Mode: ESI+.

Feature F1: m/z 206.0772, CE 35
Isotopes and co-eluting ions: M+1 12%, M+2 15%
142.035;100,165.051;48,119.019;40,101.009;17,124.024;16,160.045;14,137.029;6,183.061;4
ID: Likely magnesium adduct ion: MgC8H12N3O2+. Estimated probability 0.76. tR 4 s.

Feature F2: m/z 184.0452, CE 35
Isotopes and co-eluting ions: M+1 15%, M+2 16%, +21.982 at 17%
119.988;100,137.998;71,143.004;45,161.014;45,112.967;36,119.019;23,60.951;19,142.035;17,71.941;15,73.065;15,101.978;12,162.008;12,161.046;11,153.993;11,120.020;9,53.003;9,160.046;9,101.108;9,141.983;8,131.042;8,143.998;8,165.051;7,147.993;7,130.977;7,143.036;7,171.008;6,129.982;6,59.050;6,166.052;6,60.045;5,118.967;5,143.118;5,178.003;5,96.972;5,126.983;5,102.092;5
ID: Losses from the precursor: C2H2O to 142.035. Formula: undetermined. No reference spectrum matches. tR 6 s.

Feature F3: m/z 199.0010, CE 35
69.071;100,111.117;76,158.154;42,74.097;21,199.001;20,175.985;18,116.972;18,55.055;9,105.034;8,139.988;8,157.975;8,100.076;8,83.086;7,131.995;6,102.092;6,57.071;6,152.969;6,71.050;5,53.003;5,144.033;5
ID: Formula: undetermined. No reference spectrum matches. The spectrum may be mixed. tR 10 s.

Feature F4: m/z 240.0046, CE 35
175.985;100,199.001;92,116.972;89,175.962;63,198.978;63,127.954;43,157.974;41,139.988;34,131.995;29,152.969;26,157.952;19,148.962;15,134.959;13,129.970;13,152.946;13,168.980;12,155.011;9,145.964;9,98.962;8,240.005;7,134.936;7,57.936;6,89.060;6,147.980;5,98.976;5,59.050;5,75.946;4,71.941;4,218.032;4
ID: Reads as inorganic or metal-containing ion. Estimated probability 0.80. The spectrum may be mixed. tR 11 s.

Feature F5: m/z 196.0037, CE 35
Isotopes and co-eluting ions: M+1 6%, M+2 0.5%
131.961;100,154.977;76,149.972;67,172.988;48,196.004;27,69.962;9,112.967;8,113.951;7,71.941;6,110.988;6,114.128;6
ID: Reads as inorganic or metal-containing ion. Estimated probability 0.80. tR 15 s.

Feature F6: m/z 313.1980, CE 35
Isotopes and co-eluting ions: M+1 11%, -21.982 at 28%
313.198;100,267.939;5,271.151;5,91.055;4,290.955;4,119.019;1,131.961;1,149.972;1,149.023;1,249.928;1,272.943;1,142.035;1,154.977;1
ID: Composition C15H30NaO5+; not identified further. This ion alone may not settle the call. tR 16 s.

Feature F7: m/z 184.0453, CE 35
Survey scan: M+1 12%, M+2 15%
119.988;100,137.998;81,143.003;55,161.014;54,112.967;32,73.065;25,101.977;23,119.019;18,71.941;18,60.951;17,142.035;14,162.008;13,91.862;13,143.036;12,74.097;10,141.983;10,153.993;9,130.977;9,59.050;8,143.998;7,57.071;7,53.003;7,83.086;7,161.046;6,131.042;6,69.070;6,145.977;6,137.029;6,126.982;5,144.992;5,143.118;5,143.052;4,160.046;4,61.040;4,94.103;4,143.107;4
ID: Losses from the precursor: C2H2O to 142.035. Formula: undetermined. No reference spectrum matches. tR 19 s.

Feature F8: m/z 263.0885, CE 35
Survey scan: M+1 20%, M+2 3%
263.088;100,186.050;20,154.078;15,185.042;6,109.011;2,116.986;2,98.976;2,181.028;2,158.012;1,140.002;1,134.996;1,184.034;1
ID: [M]+ of C18H15S; a weak lead is triphenylsulfonium, c1ccc([S+](c2ccccc2)c2ccccc2)cc1 or something close to it. Estimated probability 0.52. tR 20 s.
Possible structures for C18H15S [M]+ (probability): triphenylsulfonium, c1ccc([S+](c2ccccc2)c2ccccc2)cc1 0.49 | none of these 0.51
Fragment ions: 263.088 C18H15S+ (precursor) | 186.050 C12H10S+• | 185.042 C12H9S+ loss of C6H6 | 154.078 C12H10+• | 109.011 C6H5S+

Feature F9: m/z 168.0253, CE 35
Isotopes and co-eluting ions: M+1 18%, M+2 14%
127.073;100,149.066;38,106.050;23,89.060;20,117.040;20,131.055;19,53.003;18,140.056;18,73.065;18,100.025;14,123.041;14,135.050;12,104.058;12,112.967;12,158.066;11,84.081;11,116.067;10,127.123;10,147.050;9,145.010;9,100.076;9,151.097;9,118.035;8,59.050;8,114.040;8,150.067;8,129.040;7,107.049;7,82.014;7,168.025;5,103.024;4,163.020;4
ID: Low-mass fragments fit 107.049 C7H7O+. Formula: undetermined. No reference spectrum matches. tR 20 s.

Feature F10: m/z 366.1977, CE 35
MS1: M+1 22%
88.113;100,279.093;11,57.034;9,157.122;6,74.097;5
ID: Low-mass fragments fit 157.122 C9H17O2+, 88.113 C5H14N+. Formula: undetermined. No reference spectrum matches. tR 20 s.

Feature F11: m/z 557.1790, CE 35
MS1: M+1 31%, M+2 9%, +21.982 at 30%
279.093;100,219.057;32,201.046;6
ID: Composition C36H31O2P2+; not identified further. tR 21 s.

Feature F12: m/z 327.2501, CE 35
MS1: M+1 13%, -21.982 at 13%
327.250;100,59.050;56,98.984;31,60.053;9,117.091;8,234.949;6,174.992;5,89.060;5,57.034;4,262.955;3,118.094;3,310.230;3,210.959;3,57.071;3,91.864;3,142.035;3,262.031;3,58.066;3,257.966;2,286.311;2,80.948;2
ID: Low-mass fragments fit 117.091 C6H13O2+, 89.060 C4H9O2+. Formula: undetermined. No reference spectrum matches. tR 22 s.

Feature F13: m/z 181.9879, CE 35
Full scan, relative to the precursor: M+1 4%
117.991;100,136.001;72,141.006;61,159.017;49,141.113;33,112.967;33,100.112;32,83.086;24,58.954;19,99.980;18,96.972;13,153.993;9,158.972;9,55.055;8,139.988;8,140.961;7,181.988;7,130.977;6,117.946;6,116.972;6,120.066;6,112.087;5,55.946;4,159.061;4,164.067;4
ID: Formula: undetermined. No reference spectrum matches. tR 25 s.

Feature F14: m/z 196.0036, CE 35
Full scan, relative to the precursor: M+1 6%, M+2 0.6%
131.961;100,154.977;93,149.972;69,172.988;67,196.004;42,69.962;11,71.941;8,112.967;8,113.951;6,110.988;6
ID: Reads as inorganic or metal-containing ion. Estimated probability 0.80. tR 26 s.

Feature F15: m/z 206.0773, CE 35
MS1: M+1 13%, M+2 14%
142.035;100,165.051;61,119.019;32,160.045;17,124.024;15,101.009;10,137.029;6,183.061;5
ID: Likely magnesium adduct ion: MgC8H12N3O2+. Estimated probability 0.76. tR 26 s.

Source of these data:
Mass spectrometer: Thermo Q Exactive Orbitrap
Study design: Retinal metabolite changes in transgenic Xenopus laevis after optic nerve crush injury, compared with sham surgery and uninjured contralateral controls. Retinas were sampled 12 and 27 days after injury, with pooled retinas per sample.
Run type: blank
Title: Metabolomic analysis of Axon Regeneration in Xenopus laevis Retina
